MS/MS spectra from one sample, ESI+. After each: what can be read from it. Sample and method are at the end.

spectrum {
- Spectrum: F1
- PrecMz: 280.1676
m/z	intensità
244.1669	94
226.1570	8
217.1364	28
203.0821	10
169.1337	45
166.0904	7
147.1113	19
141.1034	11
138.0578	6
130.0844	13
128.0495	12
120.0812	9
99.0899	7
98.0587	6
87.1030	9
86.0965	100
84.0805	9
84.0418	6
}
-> Best ion formula, uncertain: C14H22N3O3+. This scan alone may not settle the call. (p = 0.78). Eluted at 1.1 min.
Assigned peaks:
  m/z 84.0805 C5H10N+
  m/z 86.0965 C5H12N+
  m/z 98.0587 C5H8NO+
  m/z 120.0812 C8H10N+
  m/z 128.0495 C9H6N+
  m/z 147.1113 C6H15N2O2+
  m/z 169.1337 C9H17N2O+
  m/z 203.0821 C11H11N2O2+

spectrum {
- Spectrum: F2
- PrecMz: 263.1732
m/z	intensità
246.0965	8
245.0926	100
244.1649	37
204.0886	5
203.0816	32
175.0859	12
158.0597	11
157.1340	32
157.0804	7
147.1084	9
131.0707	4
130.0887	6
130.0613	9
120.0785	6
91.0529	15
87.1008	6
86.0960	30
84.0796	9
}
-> Fragments with one fitting formula: 157.1340 C8H17N2O+, 86.0960 C5H12N+, 84.0796 C5H10N+. Often a marker: 86.0960 (leucine or isoleucine immonium); isomers are possible. Eluted at 1.2 min.

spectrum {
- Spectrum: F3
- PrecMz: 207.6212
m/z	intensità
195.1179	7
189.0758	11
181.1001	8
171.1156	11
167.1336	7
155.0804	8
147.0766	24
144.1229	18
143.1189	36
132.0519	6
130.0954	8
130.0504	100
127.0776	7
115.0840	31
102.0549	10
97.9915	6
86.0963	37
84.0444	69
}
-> Unknown. Eluted at 1.1 min.

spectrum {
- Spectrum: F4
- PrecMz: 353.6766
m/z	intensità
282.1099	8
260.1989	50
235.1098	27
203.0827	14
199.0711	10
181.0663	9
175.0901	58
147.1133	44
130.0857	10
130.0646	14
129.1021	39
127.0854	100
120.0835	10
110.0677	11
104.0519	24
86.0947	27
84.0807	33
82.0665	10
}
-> Fragments with one fitting formula: 130.0646 C9H8N+, 84.0807 C5H10N+. Often a marker: 84.0807 (lysine or pipecolate immonium); isomers are possible. Eluted at 1.3 min.

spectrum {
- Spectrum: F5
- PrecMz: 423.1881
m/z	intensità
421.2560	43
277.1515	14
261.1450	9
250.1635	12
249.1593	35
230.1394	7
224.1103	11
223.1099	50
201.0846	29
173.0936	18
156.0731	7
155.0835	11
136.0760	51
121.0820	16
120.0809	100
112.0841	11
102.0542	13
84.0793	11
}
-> Fragments with one fitting formula: 136.0760 C8H10NO+, 120.0809 C8H10N+, 102.0542 C4H8NO2+. Often a marker: 136.0760 (tyrosine immonium), 120.0809 (phenylalanine immonium); isomers are possible. Eluted at 1.3 min.

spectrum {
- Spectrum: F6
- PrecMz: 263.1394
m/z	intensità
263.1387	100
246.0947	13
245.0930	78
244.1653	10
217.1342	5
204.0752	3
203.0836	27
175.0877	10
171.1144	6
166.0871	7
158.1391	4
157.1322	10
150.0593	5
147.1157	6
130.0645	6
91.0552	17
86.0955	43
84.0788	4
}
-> Best ion formula, uncertain: C14H19N2O3+. This scan alone may not settle the call. Eluted at 1.1 min.

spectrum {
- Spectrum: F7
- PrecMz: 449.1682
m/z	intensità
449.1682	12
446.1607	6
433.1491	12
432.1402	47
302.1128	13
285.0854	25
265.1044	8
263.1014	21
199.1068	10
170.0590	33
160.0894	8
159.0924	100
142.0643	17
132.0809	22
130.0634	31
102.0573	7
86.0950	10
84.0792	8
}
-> Ranked ion formulas (unconfirmed): C23H26N2NaO6+, score 0.20. Neutral losses: NH3 to 432.1402. Fragments with one fitting formula: 142.0643 C10H8N+, 132.0809 C9H10N+. Eluted at 1.3 min.

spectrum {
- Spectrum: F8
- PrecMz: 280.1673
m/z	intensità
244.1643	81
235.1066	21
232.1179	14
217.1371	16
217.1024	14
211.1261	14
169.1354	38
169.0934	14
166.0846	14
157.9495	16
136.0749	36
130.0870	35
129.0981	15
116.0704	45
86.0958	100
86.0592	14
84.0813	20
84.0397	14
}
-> Best ion formula, uncertain: C14H22N3O3+. This scan alone may not settle the call. (p = 0.71). Eluted at 1.2 min.
Assigned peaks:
  m/z 84.0813 C5H10N+
  m/z 86.0592 C4H8NO+
  m/z 86.0958 C5H12N+
  m/z 116.0704 C5H10NO2+
  m/z 130.0870 C6H12NO2+
  m/z 136.0749 C8H10NO+
  m/z 166.0846 C9H12NO2+
  m/z 235.1066 C12H15N2O3+

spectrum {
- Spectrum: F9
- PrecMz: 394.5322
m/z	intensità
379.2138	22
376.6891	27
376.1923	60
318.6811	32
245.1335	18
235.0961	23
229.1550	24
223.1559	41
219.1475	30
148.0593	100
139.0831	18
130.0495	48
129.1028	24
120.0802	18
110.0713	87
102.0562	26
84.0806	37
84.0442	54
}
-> Fragments with one fitting formula: 130.0495 C5H8NO3+, 129.1028 C6H13N2O+, 120.0802 C8H10N+, 84.0806 C5H10N+, 84.0442 C4H6NO+. Often a marker: 120.0802 (phenylalanine immonium), 84.0806 (lysine or pipecolate immonium), 84.0442 (glutamate or glutamine fragment); isomers are possible. Eluted at 1.3 min.

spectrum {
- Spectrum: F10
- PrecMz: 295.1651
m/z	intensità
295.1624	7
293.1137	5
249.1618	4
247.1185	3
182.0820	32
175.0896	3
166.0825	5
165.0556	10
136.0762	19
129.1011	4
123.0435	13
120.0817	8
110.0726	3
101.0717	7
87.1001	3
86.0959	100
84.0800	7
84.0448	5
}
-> [M+H]+ of C15H22N2O4; a weak lead is H-Leu-Tyr-OH, CC(C)CC(N)C(=O)NC(Cc1ccc(O)cc1)C(=O)O or something close to it. Class: Carboxylic acids and derivatives. (p = 0.65). Eluted at 1.1 min.
Possible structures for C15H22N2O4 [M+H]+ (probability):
  H-Leu-Tyr-OH, CC(C)CC(N)C(=O)NC(Cc1ccc(O)cc1)C(=O)O 0.65
  Ile-Tyr, CCC(C)C(N)C(=O)NC(Cc1ccc(O)cc1)C(=O)O 0.12
  other 0.23
Assigned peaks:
  m/z 84.0448 C4H6NO+
  m/z 84.0800 C5H10N+
  m/z 86.0959 C5H12N+
  m/z 101.0717 C4H9N2O+
  m/z 120.0817 C8H10N+
  m/z 123.0435 C7H7O2+
  m/z 136.0762 C8H10NO+
  m/z 182.0820 C9H12NO3+
  m/z 295.1624 C15H23N2O4+ precursor

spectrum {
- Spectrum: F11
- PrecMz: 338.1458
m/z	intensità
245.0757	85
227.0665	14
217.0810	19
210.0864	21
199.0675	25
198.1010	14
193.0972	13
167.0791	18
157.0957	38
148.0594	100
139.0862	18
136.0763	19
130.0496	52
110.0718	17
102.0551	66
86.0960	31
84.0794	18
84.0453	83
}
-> Fragments with one fitting formula: 136.0763 C8H10NO+, 130.0496 C5H8NO3+, 102.0551 C4H8NO2+, 86.0960 C5H12N+, 84.0794 C5H10N+, 84.0453 C4H6NO+. Often a marker: 136.0763 (tyrosine immonium), 86.0960 (leucine or isoleucine immonium), 84.0794 (lysine or pipecolate immonium); isomers are possible. Eluted at 1.2 min.

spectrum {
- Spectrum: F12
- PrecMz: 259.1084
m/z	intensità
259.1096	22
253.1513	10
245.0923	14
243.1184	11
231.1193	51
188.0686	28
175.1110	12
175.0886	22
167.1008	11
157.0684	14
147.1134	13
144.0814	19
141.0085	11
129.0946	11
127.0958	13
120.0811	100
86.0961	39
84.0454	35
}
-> Composition C14H15N2O3+; not identified further. This scan alone may not settle the call. Eluted at 1.2 min.

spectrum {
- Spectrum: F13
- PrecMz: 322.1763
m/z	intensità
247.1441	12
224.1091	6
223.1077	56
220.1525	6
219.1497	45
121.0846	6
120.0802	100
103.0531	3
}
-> Likely Val-Phe-Gly, CC(C)C(N)C(=O)NC(Cc1ccccc1)C(=O)NCC(=O)O or a close isomer (C16H23N3O4, [M+H]+). (p = 0.79). Eluted at 1.2 min.
Possible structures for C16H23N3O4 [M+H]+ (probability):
  Val-Phe-Gly, CC(C)C(N)C(=O)NC(Cc1ccccc1)C(=O)NCC(=O)O 0.79
  other 0.21
Assigned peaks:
  m/z 120.0802 C8H10N+
  m/z 219.1497 C13H19N2O+
  m/z 223.1077 C11H15N2O3+
  m/z 247.1441 C14H19N2O2+

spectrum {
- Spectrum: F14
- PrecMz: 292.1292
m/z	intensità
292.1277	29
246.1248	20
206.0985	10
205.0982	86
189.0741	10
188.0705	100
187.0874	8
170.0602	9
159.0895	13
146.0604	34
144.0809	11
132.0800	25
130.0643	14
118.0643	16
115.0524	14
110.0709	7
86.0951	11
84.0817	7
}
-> Likely NC(CO)C(=O)NC(Cc1c[nH]c2ccccc12)C(=O)O or a close isomer (C14H17N3O4, [M+H]+). Class: Carboxylic acids and derivatives. (p = 0.71). Eluted at 1.3 min.
Possible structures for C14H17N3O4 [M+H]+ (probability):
  NC(CO)C(=O)NC(Cc1c[nH]c2ccccc12)C(=O)O 0.71
  other 0.29
Assigned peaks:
  m/z 84.0817 C5H10N+
  m/z 86.0951 C5H12N+
  m/z 110.0709 C5H8N3+
  m/z 118.0643 C8H8N+
  m/z 130.0643 C9H8N+
  m/z 132.0800 C9H10N+
  m/z 144.0809 C10H10N+
  m/z 146.0604 C9H8NO+
  m/z 170.0602 C11H8NO+
  m/z 187.0874 C11H11N2O+
  m/z 188.0705 C11H10NO2+
  m/z 205.0982 C11H13N2O2+
  m/z 246.1248 C13H16N3O2+
  m/z 292.1277 C14H18N3O4+ precursor

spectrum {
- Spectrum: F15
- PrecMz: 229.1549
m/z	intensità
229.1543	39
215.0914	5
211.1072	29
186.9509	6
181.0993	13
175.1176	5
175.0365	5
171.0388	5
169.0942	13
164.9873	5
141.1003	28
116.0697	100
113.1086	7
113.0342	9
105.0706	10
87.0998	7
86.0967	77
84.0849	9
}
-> Likely formula C11H20N2O3 ([M+H]+, ion C11H21N2O3+). This scan alone may not settle the call. (p = 0.90). Eluted at 1.1 min.
Assigned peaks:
  m/z 86.0967 C5H12N+
  m/z 105.0706 C8H9+
  m/z 113.0342 C4H5N2O2+
  m/z 116.0697 C5H10NO2+
  m/z 229.1543 C11H21N2O3+ precursor

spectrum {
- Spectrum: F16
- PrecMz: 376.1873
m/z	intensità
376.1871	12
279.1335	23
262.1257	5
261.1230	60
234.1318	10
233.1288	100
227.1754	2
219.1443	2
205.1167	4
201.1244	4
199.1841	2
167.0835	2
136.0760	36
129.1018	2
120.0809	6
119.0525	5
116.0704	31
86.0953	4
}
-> Likely Pro-Tyr-Pro, O=C(NC(Cc1ccc(O)cc1)C(=O)N1CCCC1C(=O)O)C1CCCN1 or a close isomer (C19H25N3O5, [M+H]+). (p = 0.73). Eluted at 1.1 min.
Possible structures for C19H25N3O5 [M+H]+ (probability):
  Pro-Tyr-Pro, O=C(NC(Cc1ccc(O)cc1)C(=O)N1CCCC1C(=O)O)C1CCCN1 0.73
  other 0.27
Assigned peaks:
  m/z 116.0704 C5H10NO2+
  m/z 120.0809 C8H10N+
  m/z 136.0760 C8H10NO+
  m/z 233.1288 C13H17N2O2+
  m/z 261.1230 C14H17N2O3+
  m/z 279.1335 C14H19N2O4+
  m/z 376.1871 C19H26N3O5+ precursor

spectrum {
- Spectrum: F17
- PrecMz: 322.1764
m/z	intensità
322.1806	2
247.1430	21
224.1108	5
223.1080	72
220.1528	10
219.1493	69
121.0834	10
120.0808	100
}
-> Likely Val-Phe-Gly, CC(C)C(N)C(=O)NC(Cc1ccccc1)C(=O)NCC(=O)O or a close isomer (C16H23N3O4, [M+H]+). Class: Polypeptides. (p = 0.79). Eluted at 1.2 min.
Possible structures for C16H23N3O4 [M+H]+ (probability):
  Val-Phe-Gly, CC(C)C(N)C(=O)NC(Cc1ccccc1)C(=O)NCC(=O)O 0.79
  other 0.21
Assigned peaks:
  m/z 120.0808 C8H10N+
  m/z 219.1493 C13H19N2O+
  m/z 223.1080 C11H15N2O3+
  m/z 247.1430 C14H19N2O2+

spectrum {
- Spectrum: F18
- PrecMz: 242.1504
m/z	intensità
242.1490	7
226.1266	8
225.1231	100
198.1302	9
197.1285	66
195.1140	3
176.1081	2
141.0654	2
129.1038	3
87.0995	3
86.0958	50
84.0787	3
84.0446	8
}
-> [M+H]+ of C11H19N3O3; a weak lead is CC(C)CC1NC(=O)C(CCC(N)=O)NC1=O or something close to it. Class: Carboxylic acids and derivatives. (p = 0.61). Eluted at 1.1 min.
Possible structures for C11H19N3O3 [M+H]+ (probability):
  CC(C)CC1NC(=O)C(CCC(N)=O)NC1=O 0.61
  3-(5-butan-2-yl-3,6-dioxopiperazin-2-yl)propanamide, CCC(C)C1NC(=O)C(CCC(N)=O)NC1=O (in silico) 0.03
  other 0.36
Assigned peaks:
  m/z 84.0446 C4H6NO+
  m/z 86.0958 C5H12N+
  m/z 197.1285 C10H17N2O2+
  m/z 225.1231 C11H17N2O3+
  m/z 242.1490 C11H20N3O3+ precursor

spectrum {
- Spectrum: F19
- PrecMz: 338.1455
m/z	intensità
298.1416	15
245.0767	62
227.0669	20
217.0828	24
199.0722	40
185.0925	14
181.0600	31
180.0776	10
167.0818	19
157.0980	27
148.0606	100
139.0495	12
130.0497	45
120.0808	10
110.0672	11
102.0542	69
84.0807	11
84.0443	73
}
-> Ranked ion formulas (unconfirmed): C14H20N5O5+, score 0.25. Fragments with one fitting formula: 139.0495 C6H7N2O2+, 130.0497 C5H8NO3+, 120.0808 C8H10N+, 102.0542 C4H8NO2+, 84.0807 C5H10N+, 84.0443 C4H6NO+. Often a marker: 84.0443 (glutamate or glutamine fragment); isomers are possible. Eluted at 1.2 min.

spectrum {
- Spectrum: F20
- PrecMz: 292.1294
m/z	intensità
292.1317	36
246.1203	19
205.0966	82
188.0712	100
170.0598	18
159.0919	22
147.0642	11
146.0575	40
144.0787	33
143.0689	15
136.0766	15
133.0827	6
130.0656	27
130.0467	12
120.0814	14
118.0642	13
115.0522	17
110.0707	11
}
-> Likely NC(CO)C(=O)NC(Cc1c[nH]c2ccccc12)C(=O)O or a close isomer (C14H17N3O4, [M+H]+). Class: Carboxylic acids and derivatives. (p = 0.72). Eluted at 1.3 min.
Possible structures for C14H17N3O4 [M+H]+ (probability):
  NC(CO)C(=O)NC(Cc1c[nH]c2ccccc12)C(=O)O 0.72
  NC(COC(=O)C(N)Cc1c[nH]c2ccccc12)C(=O)O 0.04
  other 0.24
Assigned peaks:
  m/z 110.0707 C5H8N3+
  m/z 118.0642 C8H8N+
  m/z 120.0814 C8H10N+
  m/z 130.0656 C9H8N+
  m/z 136.0766 C8H10NO+
  m/z 147.0642 C6H11O4+
  m/z 159.0919 C10H11N2+
  m/z 170.0598 C11H8NO+
  m/z 188.0712 C11H10NO2+
  m/z 205.0966 C11H13N2O2+
  m/z 292.1317 C14H18N3O4+ precursor

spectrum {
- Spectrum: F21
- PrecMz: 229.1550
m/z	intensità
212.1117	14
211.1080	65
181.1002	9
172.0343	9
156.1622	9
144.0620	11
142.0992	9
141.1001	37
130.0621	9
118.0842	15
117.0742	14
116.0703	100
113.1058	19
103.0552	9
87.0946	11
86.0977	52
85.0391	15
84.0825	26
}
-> Likely formula C11H20N2O3 ([M+H]+, ion C11H21N2O3+). Eluted at 1.1 min.

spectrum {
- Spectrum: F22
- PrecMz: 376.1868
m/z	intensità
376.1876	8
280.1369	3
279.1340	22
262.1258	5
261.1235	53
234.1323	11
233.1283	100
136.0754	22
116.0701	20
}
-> Likely Pro-Tyr-Pro, O=C(NC(Cc1ccc(O)cc1)C(=O)N1CCCC1C(=O)O)C1CCCN1 or a close isomer (C19H25N3O5, [M+H]+). (p = 0.74). Eluted at 1.2 min.
Possible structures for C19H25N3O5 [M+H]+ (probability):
  Pro-Tyr-Pro, O=C(NC(Cc1ccc(O)cc1)C(=O)N1CCCC1C(=O)O)C1CCCN1 0.74
  other 0.26
Assigned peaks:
  m/z 116.0701 C5H10NO2+
  m/z 136.0754 C8H10NO+
  m/z 233.1283 C13H17N2O2+
  m/z 261.1235 C14H17N2O3+
  m/z 279.1340 C14H19N2O4+
  m/z 376.1876 C19H26N3O5+ precursor

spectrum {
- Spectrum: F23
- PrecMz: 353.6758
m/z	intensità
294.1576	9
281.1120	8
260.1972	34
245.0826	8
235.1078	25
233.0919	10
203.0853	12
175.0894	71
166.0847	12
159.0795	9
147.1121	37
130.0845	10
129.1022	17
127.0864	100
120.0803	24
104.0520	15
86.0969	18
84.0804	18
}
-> Fragments with one fitting formula: 147.1121 C6H15N2O2+, 120.0803 C8H10N+, 86.0969 C5H12N+, 84.0804 C5H10N+. Often a marker: 120.0803 (phenylalanine immonium), 86.0969 (leucine or isoleucine immonium), 84.0804 (lysine or pipecolate immonium); isomers are possible. Eluted at 1.3 min.

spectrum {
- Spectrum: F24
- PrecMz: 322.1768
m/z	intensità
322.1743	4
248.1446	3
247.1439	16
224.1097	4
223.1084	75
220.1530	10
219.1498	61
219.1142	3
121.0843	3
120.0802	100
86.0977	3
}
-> Likely Val-Phe-Gly, CC(C)C(N)C(=O)NC(Cc1ccccc1)C(=O)NCC(=O)O or a close isomer (C16H23N3O4, [M+H]+). Class: Polypeptides. (p = 0.79). Eluted at 1.2 min.
Possible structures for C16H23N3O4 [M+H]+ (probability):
  Val-Phe-Gly, CC(C)C(N)C(=O)NC(Cc1ccccc1)C(=O)NCC(=O)O 0.79
  other 0.21
Assigned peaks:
  m/z 120.0802 C8H10N+
  m/z 219.1498 C13H19N2O+
  m/z 223.1084 C11H15N2O3+
  m/z 247.1439 C14H19N2O2+
  m/z 322.1743 C16H24N3O4+ precursor

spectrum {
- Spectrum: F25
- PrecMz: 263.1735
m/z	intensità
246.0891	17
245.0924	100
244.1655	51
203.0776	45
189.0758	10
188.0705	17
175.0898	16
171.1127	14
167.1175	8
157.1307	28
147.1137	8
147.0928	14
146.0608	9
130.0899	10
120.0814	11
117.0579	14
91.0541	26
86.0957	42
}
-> Fragments with one fitting formula: 91.0541 C7H7+, 86.0957 C5H12N+. Often a marker: 91.0541 (benzyl or tropylium), 86.0957 (leucine or isoleucine immonium); isomers are possible. Eluted at 1.2 min.

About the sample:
Species named by the depositors: Homo sapiens
MS platform: maXis
Study design: Culture supernatant extracts of human microbiome project bacterial isolates were profiled by LC-MS. Isolates were grown aerobically or anaerobically in different media (BHI, RCM, TSB), with blanks and QC included.
Material: culture supernatant
Method: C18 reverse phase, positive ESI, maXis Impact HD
Strain: Paenibacillus barengoltzii CC33 002B
Extract: SPE, 100% methanol elution
Medium: tryptic soy broth
Setting: aerobic
Title: HMP cultures full set
MassIVE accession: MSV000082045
